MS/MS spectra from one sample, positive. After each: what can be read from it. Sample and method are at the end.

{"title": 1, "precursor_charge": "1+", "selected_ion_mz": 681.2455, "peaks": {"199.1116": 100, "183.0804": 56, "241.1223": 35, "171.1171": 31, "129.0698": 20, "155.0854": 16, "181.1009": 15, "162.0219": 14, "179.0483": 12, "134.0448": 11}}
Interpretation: By mass alone: 171.1171 C13H15+, 155.0854 C12H11+, 129.0698 C10H9+. Formula: undetermined. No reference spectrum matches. Retention 2.6 min.

{"title": 2, "precursor_charge": "1+", "selected_ion_mz": 1028.4644, "peaks": {"111.0804": [100, "C7H11O+"], "499.3055": 68, "481.2947": 68, "145.0607": [40, "C5H9N2O3+"], "369.2061": 40, "139.0753": [34, "C8H11O2+"], "165.0910": [28, "C10H13O2+"], "123.0803": [26, "C8H11O+"], "387.2164": 24, "177.0328": 22}}
Interpretation: C48H74N3O19S+; most likely C48H73N3O19S as [M+H]+. No structure assigned. Class: Steroids and steroid derivatives. (p = 0.73). Retention 3.0 min.

{"title": 3, "precursor_charge": "1+", "selected_ion_mz": 228.2074, "peaks": {"183.1491": [100, "C10H19N2O+ (loss of C2H7N)"], "156.1384": [94, "C9H18NO+ (loss of C3H8N2)"], "112.0215": 31, "193.9019": 2, "91.9146": 2, "92.9045": 2}}
Interpretation: Tentative composition C12H26N3O+. This scan alone may not settle the call. (p = 0.84). Retention 2.9 min.

{"title": 4, "precursor_charge": "1+", "selected_ion_mz": 419.1678, "peaks": {"257.1147": [100, "C14H18NaO3+"], "419.1679": [60, "C20H28NaO8+ (precursor)"], "239.1042": [40, "C14H16NaO2+"], "185.0419": [8, "C6H10NaO5+"]}}
Interpretation: C20H28NaO8+; most likely C20H28O8 as [M+Na]+. No structure assigned. (p = 0.76). Retention 3.0 min.
Ranked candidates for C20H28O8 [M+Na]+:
Pteroside C, Cc1cc2c(c(C)c1CCOC1OC(CO)C(O)C(O)C1O)C(=O)C(C)C2O, p=0.11
Pteroside P, Cc1c(CCOC2OC(CO)C(O)C(O)C2O)c(CO)cc2c1C(=O)C(C)C2, p=0.07
something else, p=0.82

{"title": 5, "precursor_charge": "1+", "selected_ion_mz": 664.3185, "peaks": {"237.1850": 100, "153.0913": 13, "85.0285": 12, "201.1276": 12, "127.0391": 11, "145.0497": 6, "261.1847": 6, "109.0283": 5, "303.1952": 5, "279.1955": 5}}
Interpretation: Candidate ion formulas, none certain: C30H50NO15+ (92% of fragment height). The first would be C30H46O15 as [M+NH4]+. Under C30H50NO15+: main product ions: 303.1952 C19H27O3+, 279.1955 C17H27O3+, 261.1847 C17H25O2+, 237.1850 C15H25O2+, 201.1276 C14H17O+, 153.0913 C9H13O2+, 145.0497 C6H9O4+, 127.0391 C6H7O3+, 109.0283 C6H5O2+, 85.0285 C4H5O2+. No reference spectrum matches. Retention 2.9 min.

{"title": 6, "precursor_charge": "1+", "selected_ion_mz": 502.2862, "peaks": {"163.1330": [100, "C8H19O3+"], "502.2867": [38, "C21H44NO12+ (precursor)"], "107.0703": [18, "C4H11O3+"], "89.0598": [5, "C4H9O2+"], "97.0280": [4, "C5H5O2+"], "108.9032": 3, "307.8934": 3, "222.2734": 3, "88.0334": 3, "116.8718": 3}}
Interpretation: Tentative composition C21H44NO12+. (p = 0.68). Retention 2.2 min.

{"title": 7, "precursor_charge": "1+", "selected_ion_mz": 599.3900, "peaks": {"184.1697": [100, "C11H22NO+"], "599.3898": [94, "C31H55N2O9+ (precursor)"], "216.1234": [84, "C10H18NO4+"], "298.2010": [44, "C16H28NO4+"], "84.0809": [40, "C5H10N+"], "123.1168": [30, "C9H15+"], "159.0652": [26, "C7H11O4+"], "202.1076": [13, "C9H16NO4+"], "499.3022": [13, "C25H43N2O8+"], "166.1591": [13, "C11H20N+"]}}
Interpretation: Tentative composition C31H55N2O9+. (p = 0.67). Retention 2.1 min.

{"title": 8, "precursor_charge": "1+", "selected_ion_mz": 842.3999, "peaks": {"111.0804": [100, "C7H11O+"], "499.3055": [85, "C30H43O6+"], "661.3584": [71, "C36H53O11+"], "481.2953": [59, "C30H41O5+"], "139.0753": [30, "C8H11O2+"], "369.2067": [27, "C23H29O4+"], "387.2165": [21, "C23H31O5+"], "123.0805": [21, "C8H11O+"], "463.2842": [20, "C30H39O4+"], "165.0907": [18, "C10H13O2+"]}}
Interpretation: Tentative composition C41H64NO15S+. (p = 0.69). Retention 3.1 min.

{"title": 9, "precursor_charge": "1+", "selected_ion_mz": 582.3275, "peaks": {"385.2376": [100, "C24H33O4+"], "367.2270": 53, "343.2271": [39, "C22H31O3+"], "325.2164": [35, "C22H29O2+"], "307.2049": [20, "C22H27O+"], "341.2119": [15, "C22H29O3+"], "179.1065": [14, "C11H15O2+"], "137.0960": [14, "C9H13O+"], "189.1275": [11, "C13H17O+"], "135.0804": [11, "C9H11O+"]}}
Interpretation: Tentatively CC(=O)C1C(O)CC2(C)C3CC=C4C(CC(OC5OC(CO)C(O)C(O)C5O)C(=O)C4(C)C)C3(C)C(=O)CC12C or a related isomer (C30H44O10, [M+NH4]+). Class: Steroids and steroid derivatives. (p = 0.51). Retention 3.0 min.
Ranked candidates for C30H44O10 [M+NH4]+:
CC(=O)C1C(O)CC2(C)C3CC=C4C(CC(OC5OC(CO)C(O)C(O)C5O)C(=O)C4(C)C)C3(C)C(=O)CC12C, p=0.39
something else, p=0.61

{"title": 10, "precursor_charge": "1+", "selected_ion_mz": 414.2701, "peaks": {"207.1593": [100, "C10H23O4+"], "131.1065": [63, "C7H15O2+"], "414.2701": [10, "C18H40NO9+ (precursor)"], "184.0728": 8, "117.0910": [7, "C6H13O2+"], "279.1677": 7, "252.1613": 6}}
Interpretation: Tentative composition C18H40NO9+. (p = 0.64). Retention 2.1 min.

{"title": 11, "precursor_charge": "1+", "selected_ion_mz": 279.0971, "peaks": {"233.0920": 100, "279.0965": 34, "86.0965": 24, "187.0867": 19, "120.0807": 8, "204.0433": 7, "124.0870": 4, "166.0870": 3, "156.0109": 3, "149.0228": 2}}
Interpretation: Losses from the precursor: CH2O2 to 233.0920. Candidate ion formulas, none certain: C13H15N2O5+ (73% of fragment height). The first would be C13H14N2O5 as [M+H]+. Under C13H15N2O5+: peaks explained: 233.0920 C12H13N2O3+, 187.0867 C11H11N2O+, 120.0807 C8H10N+. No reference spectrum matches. Retention 2.3 min.

{"title": 12, "precursor_charge": "1+", "selected_ion_mz": 488.2719, "peaks": {"177.1485": [100, "C9H21O3+"], "101.0961": [35, "C6H13O+"], "85.0286": [31, "C4H5O2+"], "97.0283": [22, "C5H5O2+"], "145.0496": [19, "C6H9O4+"], "127.0391": [16, "C6H7O3+"], "117.0909": [14, "C6H13O2+"], "115.0390": [12, "C5H7O3+"], "133.0493": [11, "C5H9O4+"], "447.3464": 6}}
Interpretation: Tentative composition C20H42NO12+. (p = 0.70). Retention 2.3 min.

{"title": 13, "precursor_charge": "1+", "selected_ion_mz": 430.2445, "peaks": {"216.1231": [100, "C10H18NO4+"], "430.2436": [31, "C21H36NO8+ (precursor)"], "159.0652": [30, "C7H11O4+ (*CCOC(=O)CCC(=O)OC)"], "123.1167": [22, "C9H15+"], "115.0390": [11, "C5H7O3+ (*C(=O)CCC(=O)OC)"], "81.0700": [8, "C6H9+"], "102.0913": [7, "C5H12NO+"], "84.0809": [6, "C5H10N+ tetrahydropyridinium (piperidine type)"], "99.0440": [6, "C5H7O2+"], "176.0916": 4}}
Interpretation: [M+H]+ of C21H35NO8, probably COC(=O)CCC(=O)OCCN1C(C)(C)CC(OC(=O)CCC(=O)OC)CC1(C)C. Class: Carboxylic acids and derivatives. (p = 0.78). Retention 2.6 min.
Ranked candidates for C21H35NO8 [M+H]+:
COC(=O)CCC(=O)OCCN1C(C)(C)CC(OC(=O)CCC(=O)OC)CC1(C)C, p=0.78
something else, p=0.22

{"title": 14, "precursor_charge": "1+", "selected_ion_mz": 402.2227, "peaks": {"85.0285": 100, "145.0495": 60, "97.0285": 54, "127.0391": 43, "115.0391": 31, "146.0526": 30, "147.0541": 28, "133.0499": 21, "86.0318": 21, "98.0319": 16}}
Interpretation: By mass alone: 145.0495 C6H9O4+, 133.0499 C5H9O4+, 127.0391 C6H7O3+, 115.0391 C5H7O3+, 97.0285 C5H5O2+, 85.0285 C4H5O2+. Formula: undetermined. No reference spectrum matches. Retention 2.0 min.

{"title": 15, "precursor_charge": "1+", "selected_ion_mz": 248.0409, "peaks": {"88.0216": [100, "C3H6NS+"], "122.0092": [35, "C3H8NS2+"], "248.0409": [24, "C9H14NO3S2+ (precursor)"], "230.0306": [11, "C9H12NO2S2+ (loss of H2O)"], "109.0286": [8, "C6H5O2+"], "81.0338": 3}}
Interpretation: Tentative composition C9H14NO3S2+. (p = 0.75). Retention 2.3 min.
Ranked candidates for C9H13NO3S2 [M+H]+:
CN(C)C(=S)SC1CC(=O)C2OCC1O2 (in silico), p=0.06
CN(C)C(=S)SCCC1=CC(=O)OC1O (in silico), p=0.04
something else, p=0.90

{"title": 16, "precursor_charge": "1+", "selected_ion_mz": 275.1181, "peaks": {"169.0761": [100, "C11H9N2+"], "107.0491": [52, "C7H7O+"], "275.1176": [13, "C18H15N2O+ (precursor)"]}}
Interpretation: Ion formula C18H15N2O+; adduct and structure open. (p = 0.99). Retention 2.8 min.

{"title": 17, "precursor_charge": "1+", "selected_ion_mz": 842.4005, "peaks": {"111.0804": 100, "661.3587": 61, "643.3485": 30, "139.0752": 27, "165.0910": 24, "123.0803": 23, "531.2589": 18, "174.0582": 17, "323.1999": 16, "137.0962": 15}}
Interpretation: By mass alone: 165.0910 C10H13O2+, 137.0962 C9H13O+, 123.0803 C8H11O+, 111.0804 C7H11O+. Formula: undetermined. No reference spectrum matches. Retention 2.7 min.

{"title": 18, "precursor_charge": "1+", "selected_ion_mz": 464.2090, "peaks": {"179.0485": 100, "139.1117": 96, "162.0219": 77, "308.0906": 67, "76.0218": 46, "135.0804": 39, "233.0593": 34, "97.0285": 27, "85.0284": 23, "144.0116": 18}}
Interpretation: By mass alone: 139.1117 C9H15O+, 135.0804 C9H11O+, 97.0285 C5H5O2+, 85.0284 C4H5O2+. Formula: undetermined. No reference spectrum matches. Retention 2.4 min.

{"title": 19, "precursor_charge": "1+", "selected_ion_mz": 307.0856, "peaks": {"307.0854": [100, "C13H15N4O3S+ (precursor)"], "204.0438": [37, "C6H10N3O3S+"], "124.0869": [29, "C6H10N3+ (*Nc1nc(C)cc(C)n1)"], "184.0063": [21, "C7H6NO3S+ (*S(=O)(=O)c1ccc(NC=O)cc1)"], "241.1084": [16, "C13H13N4O+ (loss of H2O2S)"], "123.0790": [9, "C6H9N3+•"], "136.0393": [9, "C7H6NO2+"], "120.0443": [6, "C7H6NO+ (*c1ccc(NC=O)cc1)"], "148.0503": [5, "C7H6N3O+"], "93.0338": [3, "C6H5O+"]}}
Interpretation: [M+H]+ of C13H14N4O3S, probably Cc1cc(C)nc(NS(=O)(=O)c2ccc(NC=O)cc2)n1. Class: Benzene and substituted derivatives. (p = 0.73). Retention 2.0 min.
Ranked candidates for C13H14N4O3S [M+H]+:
Cc1cc(C)nc(NS(=O)(=O)c2ccc(NC=O)cc2)n1, p=0.73
something else, p=0.27

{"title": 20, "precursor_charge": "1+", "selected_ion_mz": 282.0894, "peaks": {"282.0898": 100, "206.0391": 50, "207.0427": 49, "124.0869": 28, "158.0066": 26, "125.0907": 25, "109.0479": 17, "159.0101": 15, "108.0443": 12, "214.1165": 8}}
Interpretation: By mass alone: 124.0869 C6H10N3+, 108.0443 C6H6NO+. Formula: undetermined. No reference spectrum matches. Retention 2.0 min.

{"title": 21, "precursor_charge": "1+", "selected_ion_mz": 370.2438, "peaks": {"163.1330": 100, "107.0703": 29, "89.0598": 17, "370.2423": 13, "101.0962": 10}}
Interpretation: Candidate ion formulas, none certain: C16H36NO8+ (86% of fragment height). The first would be C16H32O8 as [M+NH4]+. Under C16H36NO8+: fragments: 163.1330 C8H19O3+, 107.0703 C4H11O3+, 101.0962 C6H13O+, 89.0598 C4H9O2+. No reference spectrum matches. Retention 2.2 min.

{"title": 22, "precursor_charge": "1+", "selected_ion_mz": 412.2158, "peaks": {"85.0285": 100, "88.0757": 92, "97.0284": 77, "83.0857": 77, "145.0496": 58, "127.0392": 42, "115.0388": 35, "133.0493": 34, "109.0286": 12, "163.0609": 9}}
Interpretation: Candidate ion formulas, none certain: C21H34NO5S+ (91% of fragment height). The first would be C21H33NO5S as [M+H]+. Under C21H34NO5S+: main product ions: 163.0609 C6H11O5+, 145.0496 C6H9O4+, 133.0493 C5H9O4+, 127.0392 C6H7O3+, 115.0388 C5H7O3+, 109.0286 C6H5O2+, 97.0284 C5H5O2+, 88.0757 C4H10NO+, 85.0285 C4H5O2+, 83.0857 C6H11+. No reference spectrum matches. Retention 2.2 min.

{"title": 23, "precursor_charge": "1+", "selected_ion_mz": 331.0395, "peaks": {"287.0493": [100, "C9H16N2NaO3S2+ (loss of CO2)"], "166.0474": [71, "C6H9NNaO3+"], "331.0391": [38, "C10H16N2NaO5S2+ (precursor)"], "245.0382": [17, "C7H14N2NaO2S2+ (loss of C3H2O3)"], "199.0334": 16, "198.0189": [4, "C6H9NNaO3S+"], "128.0140": 4, "172.0603": 3, "220.0655": 3, "169.0833": 2}}
Interpretation: Tentative composition C10H16N2NaO5S2+. Class: Carboxylic acids and derivatives. (p = 0.63). Retention 2.2 min.
Ranked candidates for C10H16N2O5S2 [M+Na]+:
CN(C)C(=S)SCCC(NC(=O)CC(=O)O)C(=O)O (in silico), p=0.12
something else, p=0.88

{"title": 24, "precursor_charge": "1+", "selected_ion_mz": 530.1644, "peaks": {"530.1628": [100, "C24H29NNaO11+ (precursor)"], "290.0629": [71, "C12H13NNaO6+"], "124.0392": [54, "C6H6NO2+"], "414.1155": [37, "C19H21NNaO8+"], "250.0709": [13, "C12H12NO5+"], "157.0468": [5, "C5H10NaO4+"], "424.1203": [5, "C17H23NNaO10+"], "127.0392": [5, "C6H7O3+"], "96.0446": [4, "C5H6NO+"], "141.9920": 4}}
Interpretation: C24H29NNaO11+; most likely C24H29NO11 as [M+Na]+. No structure assigned. Class: Organooxygen compounds. This ion alone may not settle the call. (p = 0.78). Retention 2.5 min.

{"title": 25, "precursor_charge": "1+", "selected_ion_mz": 470.2613, "peaks": {"123.1168": [100, "C9H15+"], "81.0701": [81, "C6H9+"], "141.1273": [55, "C9H17O+"], "85.0284": [5, "C4H5O2+"], "97.0284": [4, "C5H5O2+"], "447.3462": 3, "158.1538": 3, "79.0545": 3, "83.0858": 3, "115.0389": 3}}
Interpretation: Tentative composition C20H40NO11+. (p = 0.73). Retention 2.9 min.

{"title": 26, "precursor_charge": "1+", "selected_ion_mz": 356.2285, "peaks": {"177.1487": [100, "C9H21O3+"], "101.0962": [68, "C6H13O+"], "159.1381": [21, "C9H19O2+"], "85.0285": [13, "C4H5O2+"], "145.0491": 3, "97.0285": 2}}
Interpretation: C15H34NO8+; most likely C15H30O8 as [M+NH4]+. No structure assigned. (p = 0.72). Retention 2.4 min.

{"title": 27, "precursor_charge": "1+", "selected_ion_mz": 342.2126, "peaks": {"163.1330": [100, "C8H19O3+"], "107.0703": [43, "C4H11O3+"], "89.0598": [36, "C4H9O2+"], "101.0962": [13, "C6H13O+"], "85.0286": [9, "C4H5O2+"], "83.0857": [4, "C6H11+"], "97.0285": 3, "127.0390": 2, "145.0496": 2}}
Interpretation: Likely CCCCOCCOCCOC1OC(CO)C(O)C(O)C1O or a close isomer (C14H28O8, [M+NH4]+). Class: Organooxygen compounds. (p = 0.74). Retention 2.2 min.
Ranked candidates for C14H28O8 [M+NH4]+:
CCCCOCCOCCOC1OC(CO)C(O)C(O)C1O, p=0.74
something else, p=0.26

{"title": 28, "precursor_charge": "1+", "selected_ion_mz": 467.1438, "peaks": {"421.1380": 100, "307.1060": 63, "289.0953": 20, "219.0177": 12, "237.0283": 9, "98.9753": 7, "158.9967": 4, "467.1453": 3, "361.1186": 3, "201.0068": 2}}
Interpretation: Likely metal adduct ion. (p = 0.72). Retention 2.0 min.

{"title": 29, "precursor_charge": "1+", "selected_ion_mz": 252.0866, "peaks": {"120.0808": [100, "C8H10N+ phenylalanine immonium"], "206.0813": [97, "C11H12NO3+ (loss of CH2O2)"], "188.0706": [37, "C11H10NO2+ (loss of CH2O2 + H2O)"], "146.0602": [14, "C9H8NO+"], "118.0653": [5, "C8H8N+"], "166.0863": 4, "103.0541": 3, "192.0650": 2}}
Interpretation: [M+H]+ of C12H13NO5, probably n-carboxyacetyl-d-phenylalanine, O=C(O)CC(=O)NC(Cc1ccccc1)C(=O)O. Class: Carboxylic acids and derivatives. (p = 0.75). Retention 2.2 min.
Ranked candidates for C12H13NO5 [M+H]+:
n-carboxyacetyl-d-phenylalanine, O=C(O)CC(=O)NC(Cc1ccccc1)C(=O)O, p=0.75
something else, p=0.25

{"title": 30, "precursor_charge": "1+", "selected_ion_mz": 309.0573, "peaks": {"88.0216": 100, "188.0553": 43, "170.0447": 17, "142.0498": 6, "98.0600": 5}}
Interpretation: Candidate ion formulas, none certain: C10H17N2O5S2+ (100% of fragment height). The first would be C10H16N2O5S2 as [M+H]+. Under C10H17N2O5S2+: fragment formulas: 170.0447 C7H8NO4+, 142.0498 C6H8NO3+, 98.0600 C5H8NO+, 88.0216 C3H6NS+. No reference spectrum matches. Retention 2.2 min.

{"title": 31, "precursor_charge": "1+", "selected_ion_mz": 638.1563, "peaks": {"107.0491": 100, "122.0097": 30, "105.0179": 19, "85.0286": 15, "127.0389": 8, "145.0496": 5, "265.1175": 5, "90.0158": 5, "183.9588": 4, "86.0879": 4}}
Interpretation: By mass alone: 145.0496 C6H9O4+, 127.0389 C6H7O3+, 107.0491 C7H7O+, 105.0179 C3H5O4+, 85.0286 C4H5O2+. Formula: undetermined. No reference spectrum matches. Retention 3.0 min.

{"title": 32, "precursor_charge": "1+", "selected_ion_mz": 638.3362, "peaks": {"499.3050": [100, "C30H43O6+"], "111.0804": [45, "C7H11O+"], "481.2929": 43, "387.2175": [22, "C23H31O5+"], "369.2058": [18, "C23H29O4+"], "139.0754": [18, "C8H11O2+"], "165.0911": [14, "C10H13O2+"], "123.0807": [13, "C8H11O+"], "122.0271": [13, "C3H8NO2S+"], "183.1173": [7, "C14H15+"]}}
Interpretation: C33H52NO9S+; most likely C33H51NO9S as [M+H]+. No structure assigned. (p = 0.75). Retention 3.1 min.
Ranked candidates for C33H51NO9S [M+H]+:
CC1(C)C(=O)C(O)CC2C1=CCC1C2(C)C(=O)CC2(C)C(C(C)(O)C(=O)CC(SCC(N)C(=O)O)C(C)(C)O)C(O)CC12C (in silico), p=0.14
something else, p=0.86

{"title": 33, "precursor_charge": "1+", "selected_ion_mz": 800.3898, "peaks": {"499.3054": [100, "C30H43O6+"], "111.0805": [55, "C7H11O+"], "481.2935": [51, "C30H41O5+"], "369.2066": [28, "C23H29O4+"], "139.0755": [22, "C8H11O2+"], "387.2164": [19, "C23H31O5+"], "122.0270": [16, "C3H8NO2S+"], "165.0909": [15, "C10H13O2+"], "123.0803": [13, "C8H11O+"], "341.2108": [13, "C22H29O3+"]}}
Interpretation: C39H62NO14S+; most likely C39H61NO14S as [M+H]+. No structure assigned. Class: Steroids and steroid derivatives. (p = 0.75). Retention 2.7 min.
Ranked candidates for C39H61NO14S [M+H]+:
CC1(C)C(=O)C(OC2OC(CO)C(O)C(O)C2O)CC2C1=CCC1C2(C)C(=O)CC2(C)C(C(C)(O)C(=O)CC(SCC(N)C(=O)O)C(C)(C)O)C(O)CC12C (in silico), p=0.14
something else, p=0.86

{"title": 34, "precursor_charge": "1+", "selected_ion_mz": 346.0900, "peaks": {"346.0899": [100, "C15H17NNaO7+ (precursor)"], "185.0420": [42, "C6H10NaO5+"], "184.0367": [41, "C9H7NNaO2+"], "101.0172": 2, "111.0825": 2}}
Interpretation: Tentative composition C15H17NNaO7+. (p = 0.74). Retention 2.1 min.

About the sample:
Sample origin: Cucumis melo
Mass spectrometer: Q Exactive
Study design: Melon roots were inoculated with Pseudomonas and Bacillus strains, including Bacillus velezensis FZB42 and mutants lacking lipopeptide or biofilm genes. Roots were sampled after 5 days in three root sections (start, middle, end) and compared with uninoculated controls.
Sample metadata: treatment: Pseudomonas 1606 plus Bacillus FZB42; time: 5 days; material: root, end section
Study: bacterized roots
Tags: Bacterized melon roots
